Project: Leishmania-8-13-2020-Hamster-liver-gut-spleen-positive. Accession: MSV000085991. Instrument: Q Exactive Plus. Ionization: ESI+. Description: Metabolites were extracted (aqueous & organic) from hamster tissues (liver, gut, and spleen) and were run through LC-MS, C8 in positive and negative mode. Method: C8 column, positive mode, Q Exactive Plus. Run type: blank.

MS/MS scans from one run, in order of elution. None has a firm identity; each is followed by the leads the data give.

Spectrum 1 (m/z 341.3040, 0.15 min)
341.3040:999[precursor] 57.0706:386[C4H9+] 71.0861:326[C5H11+] 95.0860:176[C7H11+] 57.0343:175[C3H5O+] 81.0705:153[C6H9+] 85.1017:141[C6H13+] 67.0549:141[C5H7+] 69.0705:105[C5H9+] 109.1016:94[C8H13+] 91.0579:90 97.1018:87[C7H13+] 83.0862:84[C6H11+] 55.0550:65[C4H7+] 72.0810:56 248.8455:53 103.0953:48 267.2695:47[C18H35O+ (C3H6O2 lost)] 259.2141:44 252.8271:43 73.9662:38
Best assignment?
Probably MG 18:0, C21H42O4, as [M+H-H2O]+.

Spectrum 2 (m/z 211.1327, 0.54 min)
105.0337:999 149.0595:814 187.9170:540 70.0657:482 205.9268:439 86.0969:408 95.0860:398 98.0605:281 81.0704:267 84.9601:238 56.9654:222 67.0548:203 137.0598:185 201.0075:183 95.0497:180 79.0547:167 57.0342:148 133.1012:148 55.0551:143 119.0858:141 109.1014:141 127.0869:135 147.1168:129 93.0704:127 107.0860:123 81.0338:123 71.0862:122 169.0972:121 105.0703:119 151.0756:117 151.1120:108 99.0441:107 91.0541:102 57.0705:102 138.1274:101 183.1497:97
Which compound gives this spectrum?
Losses from the precursor: C2H4O2 to 151.1120, CH2O2 + H2O to 147.1168. Small ions: 151.1120 C10H15O+, 147.1168 C11H15+, 138.1274 C9H16N+, 133.1012 C10H13+, 119.0858 C9H11+, 109.1014 C8H13+, 107.0860 C8H11+, 105.0703 C8H9+, 95.0860 C7H11+, 95.0497 C6H7O+, 93.0704 C7H9+, 91.0541 C7H7+, 86.0969 C5H12N+, 81.0704 C6H9+, 81.0338 C5H5O+, 79.0547 C6H7+, 71.0862 C5H11+, 67.0548 C5H7+, 57.0705 C4H9+, 57.0342 C3H5O+, 55.0551 C4H7+.

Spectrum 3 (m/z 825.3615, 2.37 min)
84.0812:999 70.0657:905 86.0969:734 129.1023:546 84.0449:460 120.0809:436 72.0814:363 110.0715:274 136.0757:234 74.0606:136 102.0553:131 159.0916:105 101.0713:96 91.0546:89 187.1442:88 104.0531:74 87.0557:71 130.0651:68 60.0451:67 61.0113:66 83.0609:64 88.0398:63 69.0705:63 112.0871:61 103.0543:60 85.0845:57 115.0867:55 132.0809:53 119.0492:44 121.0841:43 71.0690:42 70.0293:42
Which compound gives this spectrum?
Small ions: 159.0916 C10H11N2+, 132.0809 C9H10N+, 130.0651 C9H8N+, 120.0809 C8H10N+, 115.0867 C5H11N2O+, 112.0871 C5H10N3+, 110.0715 C5H8N3+, 103.0543 C8H7+, 102.0553 C4H8NO2+, 101.0713 C4H9N2O+, 91.0546 C7H7+, 88.0398 C3H6NO2+, 87.0557 C3H7N2O+, 86.0969 C5H12N+, 84.0812 C5H10N+, 84.0449 C4H6NO+, 83.0609 C4H7N2+, 74.0606 C3H8NO+, 72.0814 C4H10N+, 70.0657 C4H8N+, 69.0705 C5H9+, 60.0451 C2H6NO+.

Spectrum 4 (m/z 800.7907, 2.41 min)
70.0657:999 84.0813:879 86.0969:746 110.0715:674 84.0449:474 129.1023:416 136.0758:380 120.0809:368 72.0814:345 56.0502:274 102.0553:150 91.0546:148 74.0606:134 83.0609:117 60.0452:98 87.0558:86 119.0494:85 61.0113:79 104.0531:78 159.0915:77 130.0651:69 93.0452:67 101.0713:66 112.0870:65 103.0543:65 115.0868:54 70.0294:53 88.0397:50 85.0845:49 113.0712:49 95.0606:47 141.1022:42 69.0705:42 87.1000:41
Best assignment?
Small ions: 159.0915 C10H11N2+, 130.0651 C9H8N+, 120.0809 C8H10N+, 115.0868 C5H11N2O+, 112.0870 C5H10N3+, 110.0715 C5H8N3+, 103.0543 C8H7+, 102.0553 C4H8NO2+, 101.0713 C4H9N2O+, 93.0452 C5H5N2+, 91.0546 C7H7+, 88.0397 C3H6NO2+, 87.0558 C3H7N2O+, 86.0969 C5H12N+, 84.0813 C5H10N+, 84.0449 C4H6NO+, 83.0609 C4H7N2+, 74.0606 C3H8NO+, 72.0814 C4H10N+, 70.0657 C4H8N+, 70.0294 C3H4NO+, 60.0452 C2H6NO+, 56.0502 C3H6N+.

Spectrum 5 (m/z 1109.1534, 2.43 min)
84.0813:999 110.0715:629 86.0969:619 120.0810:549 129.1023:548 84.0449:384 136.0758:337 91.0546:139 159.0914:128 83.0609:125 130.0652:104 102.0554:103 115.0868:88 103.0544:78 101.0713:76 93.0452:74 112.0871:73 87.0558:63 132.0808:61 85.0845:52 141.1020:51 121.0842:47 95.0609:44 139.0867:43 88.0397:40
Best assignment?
Small ions: 132.0808 C9H10N+, 130.0652 C9H8N+, 120.0810 C8H10N+, 115.0868 C5H11N2O+, 112.0871 C5H10N3+, 110.0715 C5H8N3+, 103.0544 C8H7+, 102.0554 C4H8NO2+, 101.0713 C4H9N2O+, 93.0452 C5H5N2+, 91.0546 C7H7+, 87.0558 C3H7N2O+, 86.0969 C5H12N+, 84.0813 C5H10N+, 84.0449 C4H6NO+, 83.0609 C4H7N2+.

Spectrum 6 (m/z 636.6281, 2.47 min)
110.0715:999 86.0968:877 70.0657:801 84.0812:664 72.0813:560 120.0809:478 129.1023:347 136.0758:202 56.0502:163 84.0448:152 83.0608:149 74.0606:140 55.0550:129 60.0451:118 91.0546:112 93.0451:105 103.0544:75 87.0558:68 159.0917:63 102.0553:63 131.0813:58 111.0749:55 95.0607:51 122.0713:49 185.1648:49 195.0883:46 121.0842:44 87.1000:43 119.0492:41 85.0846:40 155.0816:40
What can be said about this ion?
Small ions: 159.0917 C10H11N2+, 131.0813 C5H11N2O2+, 120.0809 C8H10N+, 110.0715 C5H8N3+, 103.0544 C8H7+, 102.0553 C4H8NO2+, 95.0607 C5H7N2+, 93.0451 C5H5N2+, 91.0546 C7H7+, 87.0558 C3H7N2O+, 86.0968 C5H12N+, 84.0812 C5H10N+, 84.0448 C4H6NO+, 83.0608 C4H7N2+, 74.0606 C3H8NO+, 72.0813 C4H10N+, 70.0657 C4H8N+, 60.0451 C2H6NO+, 56.0502 C3H6N+, 55.0550 C4H7+.

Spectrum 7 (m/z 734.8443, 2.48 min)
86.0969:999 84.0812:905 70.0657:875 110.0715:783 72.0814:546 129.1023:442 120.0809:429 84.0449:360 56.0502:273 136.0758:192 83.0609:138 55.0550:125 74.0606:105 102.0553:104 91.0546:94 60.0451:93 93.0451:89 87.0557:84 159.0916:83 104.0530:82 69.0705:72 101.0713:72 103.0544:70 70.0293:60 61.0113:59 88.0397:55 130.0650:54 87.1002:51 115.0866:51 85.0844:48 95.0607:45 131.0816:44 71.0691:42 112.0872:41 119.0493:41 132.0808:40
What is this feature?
Small ions: 159.0916 C10H11N2+, 130.0650 C9H8N+, 120.0809 C8H10N+, 115.0866 C5H11N2O+, 110.0715 C5H8N3+, 103.0544 C8H7+, 102.0553 C4H8NO2+, 101.0713 C4H9N2O+, 93.0451 C5H5N2+, 91.0546 C7H7+, 88.0397 C3H6NO2+, 87.0557 C3H7N2O+, 86.0969 C5H12N+, 84.0812 C5H10N+, 84.0449 C4H6NO+, 83.0609 C4H7N2+, 74.0606 C3H8NO+, 72.0814 C4H10N+, 70.0657 C4H8N+, 70.0293 C3H4NO+, 69.0705 C5H9+, 60.0451 C2H6NO+, 56.0502 C3H6N+, 55.0550 C4H7+.

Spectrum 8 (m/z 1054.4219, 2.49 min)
84.0813:999[C5H10N+] 86.0969:763[C5H12N+] 110.0715:597[C5H8N3+] 120.0810:508[C8H10N+] 129.1023:499[C6H13N2O+] 84.0449:339[C4H6NO+] 136.0758:276[C8H10NO+] 91.0546:133[C7H7+] 83.0608:125[C4H7N2+] 159.0919:121[C10H11N2+] 102.0554:94[C4H8NO2+] 103.0545:84[C8H7+] 130.0651:83[C9H8N+] 101.0713:83[C4H9N2O+] 93.0451:69[C5H5N2+] 115.0869:68[C5H11N2O+] 74.0606:62[C3H8NO+] 155.0814:56[C7H11N2O2+] 104.0529:53[C4H10NS+] 132.0808:52[C9H10N+] 87.0558:51[C3H7N2O+] 141.1022:51[C7H13N2O+] 112.0872:50[C5H10N3+] 121.0842:48 85.0845:48 95.0607:44[C5H7N2+] 87.1002:44 119.0495:44[C8H7O+] 138.0552:42[C7H8NO2+]
Best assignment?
Best ion formula, uncertain: C46H64N13O12S2+.

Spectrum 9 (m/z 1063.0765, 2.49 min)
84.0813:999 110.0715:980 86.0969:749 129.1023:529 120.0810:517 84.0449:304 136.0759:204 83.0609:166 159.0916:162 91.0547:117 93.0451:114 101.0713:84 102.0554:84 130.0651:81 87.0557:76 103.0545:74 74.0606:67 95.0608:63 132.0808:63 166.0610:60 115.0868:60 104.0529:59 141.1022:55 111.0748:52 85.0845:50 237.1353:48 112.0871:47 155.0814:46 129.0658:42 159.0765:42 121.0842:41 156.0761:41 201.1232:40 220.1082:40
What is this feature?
Small ions: 159.0916 C10H11N2+, 136.0759 C8H10NO+, 132.0808 C9H10N+, 130.0651 C9H8N+, 120.0810 C8H10N+, 115.0868 C5H11N2O+, 110.0715 C5H8N3+, 103.0545 C8H7+, 102.0554 C4H8NO2+, 101.0713 C4H9N2O+, 95.0608 C5H7N2+, 93.0451 C5H5N2+, 91.0547 C7H7+, 87.0557 C3H7N2O+, 86.0969 C5H12N+, 84.0813 C5H10N+, 84.0449 C4H6NO+, 83.0609 C4H7N2+, 74.0606 C3H8NO+.

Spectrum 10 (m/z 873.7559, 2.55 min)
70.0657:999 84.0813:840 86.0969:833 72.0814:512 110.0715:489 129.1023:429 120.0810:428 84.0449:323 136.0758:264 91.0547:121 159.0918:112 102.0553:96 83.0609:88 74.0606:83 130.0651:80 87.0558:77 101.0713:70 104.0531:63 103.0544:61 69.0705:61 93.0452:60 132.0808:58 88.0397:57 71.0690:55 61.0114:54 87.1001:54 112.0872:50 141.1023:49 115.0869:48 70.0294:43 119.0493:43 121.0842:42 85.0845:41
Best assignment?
Small ions: 159.0918 C10H11N2+, 132.0808 C9H10N+, 130.0651 C9H8N+, 120.0810 C8H10N+, 112.0872 C5H10N3+, 110.0715 C5H8N3+, 103.0544 C8H7+, 102.0553 C4H8NO2+, 101.0713 C4H9N2O+, 93.0452 C5H5N2+, 91.0547 C7H7+, 88.0397 C3H6NO2+, 87.0558 C3H7N2O+, 86.0969 C5H12N+, 84.0813 C5H10N+, 84.0449 C4H6NO+, 83.0609 C4H7N2+, 74.0606 C3H8NO+, 72.0814 C4H10N+, 70.0657 C4H8N+, 69.0705 C5H9+.

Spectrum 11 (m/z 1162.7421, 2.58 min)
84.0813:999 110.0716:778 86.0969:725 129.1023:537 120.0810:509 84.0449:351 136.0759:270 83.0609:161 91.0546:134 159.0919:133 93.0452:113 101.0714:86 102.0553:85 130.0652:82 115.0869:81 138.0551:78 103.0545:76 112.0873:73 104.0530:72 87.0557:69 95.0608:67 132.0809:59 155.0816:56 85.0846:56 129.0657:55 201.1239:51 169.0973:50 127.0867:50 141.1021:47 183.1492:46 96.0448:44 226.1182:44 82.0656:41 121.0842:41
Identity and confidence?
Small ions: 159.0919 C10H11N2+, 132.0809 C9H10N+, 130.0652 C9H8N+, 129.0657 C5H9N2O2+, 120.0810 C8H10N+, 115.0869 C5H11N2O+, 112.0873 C5H10N3+, 110.0716 C5H8N3+, 103.0545 C8H7+, 102.0553 C4H8NO2+, 101.0714 C4H9N2O+, 95.0608 C5H7N2+, 93.0452 C5H5N2+, 91.0546 C7H7+, 87.0557 C3H7N2O+, 86.0969 C5H12N+, 84.0813 C5H10N+, 84.0449 C4H6NO+, 83.0609 C4H7N2+.

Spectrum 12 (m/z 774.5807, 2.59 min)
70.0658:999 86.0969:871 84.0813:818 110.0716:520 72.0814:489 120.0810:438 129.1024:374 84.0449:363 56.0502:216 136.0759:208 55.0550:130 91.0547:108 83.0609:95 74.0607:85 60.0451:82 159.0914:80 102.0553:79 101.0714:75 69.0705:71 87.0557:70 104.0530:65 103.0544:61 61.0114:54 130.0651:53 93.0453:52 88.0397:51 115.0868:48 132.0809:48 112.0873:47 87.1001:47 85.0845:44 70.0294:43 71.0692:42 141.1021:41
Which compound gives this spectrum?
Small ions: 159.0914 C10H11N2+, 130.0651 C9H8N+, 120.0810 C8H10N+, 110.0716 C5H8N3+, 103.0544 C8H7+, 102.0553 C4H8NO2+, 101.0714 C4H9N2O+, 93.0453 C5H5N2+, 91.0547 C7H7+, 88.0397 C3H6NO2+, 87.0557 C3H7N2O+, 86.0969 C5H12N+, 84.0813 C5H10N+, 84.0449 C4H6NO+, 83.0609 C4H7N2+, 74.0607 C3H8NO+, 72.0814 C4H10N+, 70.0658 C4H8N+, 69.0705 C5H9+, 60.0451 C2H6NO+, 56.0502 C3H6N+, 55.0550 C4H7+.

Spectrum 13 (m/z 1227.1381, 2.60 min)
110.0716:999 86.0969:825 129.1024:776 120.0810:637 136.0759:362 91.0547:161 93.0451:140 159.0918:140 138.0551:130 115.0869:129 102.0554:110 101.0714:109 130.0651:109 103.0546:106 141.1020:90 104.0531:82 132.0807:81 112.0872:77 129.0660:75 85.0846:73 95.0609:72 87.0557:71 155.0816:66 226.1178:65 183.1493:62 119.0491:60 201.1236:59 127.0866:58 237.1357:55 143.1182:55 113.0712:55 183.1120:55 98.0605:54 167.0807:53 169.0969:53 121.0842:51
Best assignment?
Small ions: 159.0918 C10H11N2+, 143.1182 C7H15N2O+, 132.0807 C9H10N+, 130.0651 C9H8N+, 129.0660 C5H9N2O2+, 120.0810 C8H10N+, 115.0869 C5H11N2O+, 113.0712 C5H9N2O+, 112.0872 C5H10N3+, 110.0716 C5H8N3+, 103.0546 C8H7+, 102.0554 C4H8NO2+, 101.0714 C4H9N2O+, 98.0605 C5H8NO+, 95.0609 C5H7N2+, 93.0451 C5H5N2+, 91.0547 C7H7+, 87.0557 C3H7N2O+, 86.0969 C5H12N+.

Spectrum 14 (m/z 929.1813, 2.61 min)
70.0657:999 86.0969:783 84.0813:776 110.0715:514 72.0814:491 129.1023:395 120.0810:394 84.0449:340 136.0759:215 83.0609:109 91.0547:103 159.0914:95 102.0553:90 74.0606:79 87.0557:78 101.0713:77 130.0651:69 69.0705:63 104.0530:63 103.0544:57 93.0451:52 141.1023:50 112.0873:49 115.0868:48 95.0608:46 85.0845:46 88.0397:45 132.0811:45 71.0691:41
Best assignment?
Small ions: 159.0914 C10H11N2+, 130.0651 C9H8N+, 120.0810 C8H10N+, 110.0715 C5H8N3+, 103.0544 C8H7+, 102.0553 C4H8NO2+, 101.0713 C4H9N2O+, 93.0451 C5H5N2+, 91.0547 C7H7+, 87.0557 C3H7N2O+, 86.0969 C5H12N+, 84.0813 C5H10N+, 84.0449 C4H6NO+, 83.0609 C4H7N2+, 74.0606 C3H8NO+, 72.0814 C4H10N+, 70.0657 C4H8N+, 69.0705 C5H9+.

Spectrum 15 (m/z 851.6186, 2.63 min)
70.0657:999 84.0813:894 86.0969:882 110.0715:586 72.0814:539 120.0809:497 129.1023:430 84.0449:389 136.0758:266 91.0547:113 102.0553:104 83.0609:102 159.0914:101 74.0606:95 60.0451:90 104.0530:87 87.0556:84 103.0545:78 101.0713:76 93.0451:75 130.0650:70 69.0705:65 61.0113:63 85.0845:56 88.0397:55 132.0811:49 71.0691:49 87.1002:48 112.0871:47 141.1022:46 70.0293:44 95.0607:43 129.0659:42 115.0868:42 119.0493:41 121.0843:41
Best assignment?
Small ions: 159.0914 C10H11N2+, 130.0650 C9H8N+, 120.0809 C8H10N+, 110.0715 C5H8N3+, 103.0545 C8H7+, 102.0553 C4H8NO2+, 101.0713 C4H9N2O+, 93.0451 C5H5N2+, 91.0547 C7H7+, 88.0397 C3H6NO2+, 87.0556 C3H7N2O+, 86.0969 C5H12N+, 84.0813 C5H10N+, 84.0449 C4H6NO+, 83.0609 C4H7N2+, 74.0606 C3H8NO+, 72.0814 C4H10N+, 70.0657 C4H8N+, 69.0705 C5H9+, 60.0451 C2H6NO+.

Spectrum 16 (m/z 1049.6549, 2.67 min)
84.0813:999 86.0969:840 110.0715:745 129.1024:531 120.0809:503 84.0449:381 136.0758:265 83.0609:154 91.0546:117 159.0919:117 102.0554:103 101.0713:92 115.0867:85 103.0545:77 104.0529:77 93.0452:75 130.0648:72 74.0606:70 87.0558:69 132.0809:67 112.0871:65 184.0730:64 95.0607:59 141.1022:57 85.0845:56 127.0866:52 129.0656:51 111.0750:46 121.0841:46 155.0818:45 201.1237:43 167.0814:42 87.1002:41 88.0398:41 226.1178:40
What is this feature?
Small ions: 159.0919 C10H11N2+, 132.0809 C9H10N+, 130.0648 C9H8N+, 129.0656 C5H9N2O2+, 120.0809 C8H10N+, 115.0867 C5H11N2O+, 112.0871 C5H10N3+, 110.0715 C5H8N3+, 103.0545 C8H7+, 102.0554 C4H8NO2+, 101.0713 C4H9N2O+, 95.0607 C5H7N2+, 93.0452 C5H5N2+, 91.0546 C7H7+, 87.0558 C3H7N2O+, 86.0969 C5H12N+, 84.0813 C5H10N+, 84.0449 C4H6NO+, 83.0609 C4H7N2+, 74.0606 C3H8NO+.
